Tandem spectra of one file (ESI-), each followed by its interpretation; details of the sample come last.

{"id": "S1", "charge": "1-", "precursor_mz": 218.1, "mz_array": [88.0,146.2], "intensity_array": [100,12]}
Ion formula probably C9H16NO5-. This scan alone may not settle the call. Retention 15.1 min. Energy setting: 35.

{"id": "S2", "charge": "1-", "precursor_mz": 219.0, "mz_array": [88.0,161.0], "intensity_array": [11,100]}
Ion formula probably C8H5Cl2O3-. This scan alone may not settle the call. Retention 15.0 min. Energy setting: 35.

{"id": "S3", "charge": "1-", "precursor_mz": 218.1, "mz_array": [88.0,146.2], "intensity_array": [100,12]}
Ion formula probably C9H16NO5-. This scan alone may not settle the call. Retention 15.1 min. Energy setting: 35.
Possible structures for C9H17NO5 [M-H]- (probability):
  pantothenic acid, CC(C)(CO)C(O)C(=O)NCCC(=O)O: 0.21
  something else: 0.79

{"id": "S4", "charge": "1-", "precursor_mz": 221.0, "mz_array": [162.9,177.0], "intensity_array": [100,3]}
Composition C8H5Cl2O3-; not identified further. What was isolated is the M+2 isotope of that ion. Retention 15.0 min. Energy setting: 35.

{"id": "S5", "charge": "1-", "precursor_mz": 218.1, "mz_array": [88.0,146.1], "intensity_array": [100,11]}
Ion formula probably C9H16NO5-. This scan alone may not settle the call. Retention 15.1 min. Energy setting: 35.

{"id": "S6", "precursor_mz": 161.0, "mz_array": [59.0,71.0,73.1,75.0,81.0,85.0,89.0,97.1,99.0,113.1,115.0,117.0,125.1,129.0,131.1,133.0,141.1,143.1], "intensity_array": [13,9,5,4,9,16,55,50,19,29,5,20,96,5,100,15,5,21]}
Ion formula probably C6H3Cl2O-. Possibly formed in the source. Retention 15.0 min. Energy setting: 35.

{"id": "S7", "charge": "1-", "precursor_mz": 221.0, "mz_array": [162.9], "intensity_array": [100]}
Ion formula probably C8H5Cl2O3-. What was isolated is the M+2 isotope of that ion. Retention 15.0 min. Energy setting: 35.

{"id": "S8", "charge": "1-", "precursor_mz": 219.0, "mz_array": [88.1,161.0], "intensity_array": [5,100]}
Composition C8H5Cl2O3-; not identified further. This scan alone may not settle the call. Retention 15.0 min. Energy setting: 35.

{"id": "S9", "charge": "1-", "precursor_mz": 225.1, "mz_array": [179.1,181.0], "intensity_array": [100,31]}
Ion formula probably C7H13O8-. Another ion of the same compound would help confirm this. Retention 15.1 min. Energy setting: 35.

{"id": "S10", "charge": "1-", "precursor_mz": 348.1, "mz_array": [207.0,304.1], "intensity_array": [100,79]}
[M-H]- of C16H19N3O4S; a weak lead is Ampicillin, CC1(C)SC2C(NC(=O)C(N)c3ccccc3)C(=O)N2C1C(=O)O or something close to it. This scan alone may not settle the call. Retention 14.9 min. Energy setting: 35.
Possible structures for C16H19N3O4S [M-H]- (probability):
  Ampicillin, CC1(C)SC2C(NC(=O)C(N)c3ccccc3)C(=O)N2C1C(=O)O: 0.54
  Penicillin T, CC1(C)SC2C(NC(=O)Cc3ccc(N)cc3)C(=O)N2C1C(=O)O: 0.03
  something else: 0.43

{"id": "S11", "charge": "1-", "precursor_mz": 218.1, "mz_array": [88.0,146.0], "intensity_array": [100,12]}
Ion formula probably C9H16NO5-. This scan alone may not settle the call. Retention 15.0 min. Energy setting: 35.

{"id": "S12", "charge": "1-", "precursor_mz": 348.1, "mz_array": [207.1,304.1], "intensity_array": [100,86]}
[M-H]- of C16H19N3O4S; a weak lead is Ampicillin, CC1(C)SC2C(NC(=O)C(N)c3ccccc3)C(=O)N2C1C(=O)O or something close to it. This scan alone may not settle the call. Retention 15.0 min. Energy setting: 35.
Possible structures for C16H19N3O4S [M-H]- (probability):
  Ampicillin, CC1(C)SC2C(NC(=O)C(N)c3ccccc3)C(=O)N2C1C(=O)O: 0.54
  Penicillin T, CC1(C)SC2C(NC(=O)Cc3ccc(N)cc3)C(=O)N2C1C(=O)O: 0.03
  something else: 0.43

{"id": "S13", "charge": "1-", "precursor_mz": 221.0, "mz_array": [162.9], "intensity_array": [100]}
Composition C8H5Cl2O3-; not identified further. What was isolated is the M+2 isotope of that ion. Retention 15.0 min. Energy setting: 35.

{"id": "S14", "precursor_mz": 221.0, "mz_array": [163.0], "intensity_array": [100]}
Ion formula probably C8H5Cl2O3-. What was isolated is the M+2 isotope of that ion. Retention 15.0 min. Energy setting: 35.

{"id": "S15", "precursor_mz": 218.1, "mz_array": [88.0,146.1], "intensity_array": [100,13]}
Ion formula probably C9H16NO5-. This scan alone may not settle the call. Retention 15.0 min. Energy setting: 35.

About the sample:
Listed for the study as a whole: Jatropha curcas, blank sample
Mass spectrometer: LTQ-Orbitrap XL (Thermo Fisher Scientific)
Sample metadata: tissue: fruit; dev stage: stage 4; organism: Jatropha curcas
Dataset: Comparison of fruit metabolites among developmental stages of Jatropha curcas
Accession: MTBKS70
